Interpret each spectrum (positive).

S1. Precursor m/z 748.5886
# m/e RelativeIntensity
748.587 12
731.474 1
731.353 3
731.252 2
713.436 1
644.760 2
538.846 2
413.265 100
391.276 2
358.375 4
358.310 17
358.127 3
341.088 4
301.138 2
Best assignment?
Candidate ion formulas, none certain: C41H83NO8P+, score 0.20. Eluted at 234 s.

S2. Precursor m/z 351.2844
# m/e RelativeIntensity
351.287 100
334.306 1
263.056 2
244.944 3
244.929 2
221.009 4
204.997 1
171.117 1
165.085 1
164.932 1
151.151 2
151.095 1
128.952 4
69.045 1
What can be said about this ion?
Fragments with one fitting formula: 69.045 C3H5N2+. Eluted at 238 s.

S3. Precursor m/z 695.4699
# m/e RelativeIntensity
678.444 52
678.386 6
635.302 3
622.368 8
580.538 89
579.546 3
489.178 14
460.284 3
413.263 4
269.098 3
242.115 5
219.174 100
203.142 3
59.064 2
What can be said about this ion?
Ion formula probably C40H63N4O6+. Eluted at 247 s.
Assigned peaks: m/z 678.444 C40H60N3O6+ (loss of NH3); m/z 219.174 C15H23O+

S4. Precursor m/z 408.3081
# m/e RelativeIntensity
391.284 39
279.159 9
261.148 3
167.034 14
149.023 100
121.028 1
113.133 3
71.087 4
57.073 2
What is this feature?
Likely formula C24H38O4 ([M+NH4]+, ion C24H42NO4+). Likely class: Benzene and substituted derivatives. Eluted at 249 s.
Assigned peaks: m/z 391.284 C24H39O4+ (loss of NH3); m/z 279.159 C16H23O4+; m/z 167.034 C8H7O4+; m/z 149.023 C8H5O3+
Candidates for C24H38O4 [M+NH4]+, with the chance of each: 30% Bis(2-ethylhexyl) terephthalate, CCCCC(CC)COC(=O)c1ccc(C(=O)OCC(CC)CCCC)cc1; 9% bis(2-ethylhexyl) benzene-1,3-dicarboxylate, CCCCC(CC)COC(=O)c1cccc(C(=O)OCC(CC)CCCC)c1; 6% dioctyl benzene-1,4-dicarboxylate, CCCCCCCCOC(=O)c1ccc(C(=O)OCCCCCCCC)cc1; 4% bis(6-methylheptyl) benzene-1,3-dicarboxylate, CC(C)CCCCCOC(=O)c1cccc(C(=O)OCCCCCC(C)C)c1; 4% dioctyl benzene-1,3-dicarboxylate, CCCCCCCCOC(=O)c1cccc(C(=O)OCCCCCCCC)c1; 47% not listed

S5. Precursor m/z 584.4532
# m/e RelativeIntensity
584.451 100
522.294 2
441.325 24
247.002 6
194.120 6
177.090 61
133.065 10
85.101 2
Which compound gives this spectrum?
Likely formula C33H58O7 ([M+NH4]+, ion C33H62NO7+). Eluted at 272 s.
Assigned peaks: m/z 584.451 precursor; m/z 177.090 C11H13O2+; m/z 133.065 C9H9O+
Candidates for C33H58O7 [M+NH4]+, with the chance of each: 7% CCCCCCCCCCCCCCOCCOCCOCCOCCOCCOC(=O)c1ccc(CC)cc1 (in silico); 3% CCCCCCCCCCCCCCOCCOCCOCCOCCOCCOC(=O)c1cc(C)cc(C)c1 (in silico); 90% not listed

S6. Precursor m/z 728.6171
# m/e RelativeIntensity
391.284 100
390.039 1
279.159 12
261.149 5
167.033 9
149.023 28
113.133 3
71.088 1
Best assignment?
Candidate ion formulas, none certain: C46H82NO5+, score 0.64. Top candidate: [M+NH4]+ of C46H78O5. If C46H82NO5+: peaks explained: 391.284 C24H39O4+, 279.159 C16H23O4+, 261.149 C16H21O3+, 167.033 C8H7O4+, 149.023 C8H5O3+. Eluted at 272 s.

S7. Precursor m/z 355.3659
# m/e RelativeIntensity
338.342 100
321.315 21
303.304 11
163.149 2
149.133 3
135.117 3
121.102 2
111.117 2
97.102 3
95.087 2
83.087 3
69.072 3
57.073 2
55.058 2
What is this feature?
Ion formula probably C22H47N2O+. Eluted at 274 s.
Assigned peaks: m/z 338.342 C22H44NO+ (loss of NH3)

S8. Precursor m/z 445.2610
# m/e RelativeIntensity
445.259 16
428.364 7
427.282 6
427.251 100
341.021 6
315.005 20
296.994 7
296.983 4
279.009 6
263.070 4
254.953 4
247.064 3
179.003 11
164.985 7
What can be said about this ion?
Candidate ion formulas, none certain: C26H38ClN2O2+, score 0.11. Mass differences fit H2O to 427.251. Eluted at 277 s.

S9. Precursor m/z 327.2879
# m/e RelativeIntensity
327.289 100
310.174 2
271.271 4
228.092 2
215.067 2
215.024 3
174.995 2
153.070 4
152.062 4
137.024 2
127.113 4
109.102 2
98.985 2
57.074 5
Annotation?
Fragments with one fitting formula: 127.113 C8H15O+, 109.102 C8H13+. Eluted at 292 s.

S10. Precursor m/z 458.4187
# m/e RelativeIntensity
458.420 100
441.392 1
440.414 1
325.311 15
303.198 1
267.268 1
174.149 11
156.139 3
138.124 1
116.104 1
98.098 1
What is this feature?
The ion is C27H56NO4+. A better scan would help confirm this. Eluted at 301 s.
Assigned peaks: m/z 458.420 precursor; m/z 325.311 C21H41O2+; m/z 174.149 C9H20NO2+; m/z 156.139 C9H18NO+

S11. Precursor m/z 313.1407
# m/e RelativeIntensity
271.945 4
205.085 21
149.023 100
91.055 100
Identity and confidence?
Likely Benzyl butyl phthalate, CCCCOC(=O)c1ccccc1C(=O)OCc1ccccc1 or a close isomer (C19H20O4, [M+H]+). Likely class: Benzene and substituted derivatives. Eluted at 333 s.
Assigned peaks: m/z 205.085 C12H13O3+; m/z 149.023 C8H5O3+
Candidates for C19H20O4 [M+H]+, with the chance of each: 45% Benzyl butyl phthalate, CCCCOC(=O)c1ccccc1C(=O)OCc1ccccc1; 55% not listed

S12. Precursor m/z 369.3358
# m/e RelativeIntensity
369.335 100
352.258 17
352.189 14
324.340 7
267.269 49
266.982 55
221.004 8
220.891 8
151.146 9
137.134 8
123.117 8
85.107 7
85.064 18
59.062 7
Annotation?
Ion formula probably C23H45O3+. Eluted at 339 s.

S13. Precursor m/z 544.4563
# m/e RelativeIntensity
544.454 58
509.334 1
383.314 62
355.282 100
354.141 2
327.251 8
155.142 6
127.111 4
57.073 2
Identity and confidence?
Ion formula probably C31H62NO6+. The call may need more than this one scan. Eluted at 340 s.

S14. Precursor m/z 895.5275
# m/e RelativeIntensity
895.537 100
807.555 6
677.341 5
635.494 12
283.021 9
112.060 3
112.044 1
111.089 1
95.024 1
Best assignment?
Likely formula C46H81O13P ([M+Na]+, ion C46H81NaO13P+). Eluted at 343 s.
Assigned peaks: m/z 895.537 precursor; m/z 677.341 C34H55NaO10P+

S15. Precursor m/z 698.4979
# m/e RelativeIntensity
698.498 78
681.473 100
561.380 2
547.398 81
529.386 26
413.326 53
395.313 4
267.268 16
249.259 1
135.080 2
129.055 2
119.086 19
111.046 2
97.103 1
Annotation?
Ion formula probably C42H68NO7+. Eluted at 354 s.
Assigned peaks: m/z 698.498 precursor; m/z 681.473 C42H65O7+ (loss of NH3); m/z 547.398 C33H55O6+; m/z 529.386 C33H53O5+; m/z 413.326 C24H45O5+; m/z 267.268 C18H35O+; m/z 119.086 C9H11+
Candidates for C42H64O7 [M+NH4]+, with the chance of each: 23% CCCCCCCCCCCCCCCCCC(=O)OCC(O)C1OC(c2ccc(C)c(C)c2)OC2COC(c3ccc(C)c(C)c3)OC21; 77% not listed

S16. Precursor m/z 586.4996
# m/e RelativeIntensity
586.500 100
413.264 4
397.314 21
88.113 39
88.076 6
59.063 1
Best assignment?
Ion formula probably C34H68NO6+. A better scan would help confirm this. Eluted at 361 s.

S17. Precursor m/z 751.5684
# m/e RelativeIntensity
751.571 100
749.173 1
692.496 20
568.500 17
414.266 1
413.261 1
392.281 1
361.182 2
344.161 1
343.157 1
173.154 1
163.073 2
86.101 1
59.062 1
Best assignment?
Probably SM 36:2;O2, C41H81N2O6P, as [M+Na]+. A better scan would help confirm this. Eluted at 363 s.
Assigned peaks: m/z 751.571 precursor; m/z 692.496 C38H72NNaO6P+ (loss of C3H9N); m/z 163.073 C8H12NaO2+

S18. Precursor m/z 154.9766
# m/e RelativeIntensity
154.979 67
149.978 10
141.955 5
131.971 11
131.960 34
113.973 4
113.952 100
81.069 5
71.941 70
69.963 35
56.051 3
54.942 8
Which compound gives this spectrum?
Reads as inorganic or metal-containing ion. Eluted at 364 s.

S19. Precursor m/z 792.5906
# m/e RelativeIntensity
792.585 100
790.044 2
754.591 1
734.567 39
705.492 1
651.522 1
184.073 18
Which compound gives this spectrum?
Ion formula probably C46H83NO7P+. A better scan would help confirm this. Eluted at 388 s.

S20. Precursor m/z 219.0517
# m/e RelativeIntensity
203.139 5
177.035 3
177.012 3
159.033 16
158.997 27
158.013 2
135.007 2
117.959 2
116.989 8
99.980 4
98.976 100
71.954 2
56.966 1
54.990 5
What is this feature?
Reads as metal adduct ion. Eluted at 390 s.

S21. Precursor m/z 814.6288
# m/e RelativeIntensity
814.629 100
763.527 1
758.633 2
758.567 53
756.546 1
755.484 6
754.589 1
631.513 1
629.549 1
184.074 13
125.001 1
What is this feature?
Ion formula probably C46H89NO8P+. Eluted at 394 s.
Assigned peaks: m/z 814.629 precursor; m/z 758.567 C42H81NO8P+ (loss of C4H8); m/z 184.074 C5H15NO4P+

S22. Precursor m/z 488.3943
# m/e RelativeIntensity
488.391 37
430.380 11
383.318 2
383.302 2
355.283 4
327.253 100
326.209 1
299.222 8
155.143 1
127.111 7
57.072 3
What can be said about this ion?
Ion formula probably C27H54NO6+. Eluted at 398 s.
Assigned peaks: m/z 488.391 precursor; m/z 355.283 C21H39O4+; m/z 327.253 C19H35O4+; m/z 299.222 C17H31O4+; m/z 127.111 C8H15O+

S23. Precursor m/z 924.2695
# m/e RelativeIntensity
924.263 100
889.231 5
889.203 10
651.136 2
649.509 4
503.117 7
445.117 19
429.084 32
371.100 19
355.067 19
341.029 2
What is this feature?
Reads as siloxane background ion. Eluted at 412 s.

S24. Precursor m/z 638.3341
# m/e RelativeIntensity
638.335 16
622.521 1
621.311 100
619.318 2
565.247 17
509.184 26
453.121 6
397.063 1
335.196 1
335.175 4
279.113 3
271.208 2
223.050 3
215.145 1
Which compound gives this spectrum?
Ion formula probably C33H54NO7P2+. Eluted at 413 s.
Assigned peaks: m/z 638.335 precursor; m/z 621.311 C33H51O7P2+ (loss of NH3); m/z 565.247 C29H43O7P2+ (loss of C4H11N); m/z 509.184 C25H35O7P2+; m/z 453.121 C21H27O7P2+
Candidates for C33H50O7P2 [M+NH4]+, with the chance of each: 22% CC(C)(C)c1ccc(OP2OCC3(CO2)COP(=O)(Oc2ccc(C(C)(C)C)cc2C(C)(C)C)OC3)c(C(C)(C)C)c1; 78% not listed

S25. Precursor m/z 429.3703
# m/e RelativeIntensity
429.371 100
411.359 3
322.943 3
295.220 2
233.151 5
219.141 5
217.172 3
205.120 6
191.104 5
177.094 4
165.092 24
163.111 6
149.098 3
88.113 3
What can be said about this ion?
Ion formula probably C29H49O2+. A better scan would help confirm this. Eluted at 420 s.

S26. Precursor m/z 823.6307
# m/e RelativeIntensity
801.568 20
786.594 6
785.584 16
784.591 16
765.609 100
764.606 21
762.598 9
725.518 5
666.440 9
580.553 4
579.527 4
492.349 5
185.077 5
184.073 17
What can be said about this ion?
Ion formula probably C47H88N2O7P+. Eluted at 424 s.
Assigned peaks: m/z 765.609 C45H84NO6P+•; m/z 764.606 C46H85O6P+•; m/z 725.518 C40H74N2O7P+ (loss of C7H14); m/z 184.073 C5H15NO4P+

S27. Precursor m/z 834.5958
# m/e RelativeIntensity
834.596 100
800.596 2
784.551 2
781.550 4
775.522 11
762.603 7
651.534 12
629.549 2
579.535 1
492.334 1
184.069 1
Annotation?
Ion formula probably C46H86NNaO8P+. Eluted at 425 s.
Assigned peaks: m/z 834.596 precursor; m/z 775.522 C43H77NaO8P+ (loss of C3H9N)

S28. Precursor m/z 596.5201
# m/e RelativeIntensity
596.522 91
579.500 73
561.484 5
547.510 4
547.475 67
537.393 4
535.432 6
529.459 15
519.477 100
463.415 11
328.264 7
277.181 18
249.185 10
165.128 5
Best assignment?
Ion formula probably C36H70NO5+. Eluted at 438 s.
Assigned peaks: m/z 596.522 precursor; m/z 579.500 C36H67O5+ (loss of NH3); m/z 547.475 C35H63O4+ (loss of CH7NO); m/z 529.459 C35H61O3+ (loss of CH9NO2); m/z 519.477 C34H63O3+ (loss of C2H7NO2); m/z 463.415 C30H55O3+; m/z 277.181 C17H25O3+; m/z 249.185 C16H25O2+; m/z 165.128 C11H17O+

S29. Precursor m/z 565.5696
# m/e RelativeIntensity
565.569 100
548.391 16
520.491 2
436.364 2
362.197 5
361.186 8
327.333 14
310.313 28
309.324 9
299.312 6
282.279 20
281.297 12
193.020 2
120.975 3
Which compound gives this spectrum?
Ion formula probably C36H73N2O2+. A better scan would help confirm this. Eluted at 466 s.

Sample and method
Organism: Homo sapiens
Study design: Human vitreous was collected during surgery from patients with different eye diseases and profiled for amino acids and lipids. The design compares diagnosis groups: epiretinal membrane, proliferative diabetic retinopathy and retinal detachment. No treatments were applied.
Clinical group: proliferative diabetic retinopathy
Material: vitreous body
Method: positive mode
Dataset: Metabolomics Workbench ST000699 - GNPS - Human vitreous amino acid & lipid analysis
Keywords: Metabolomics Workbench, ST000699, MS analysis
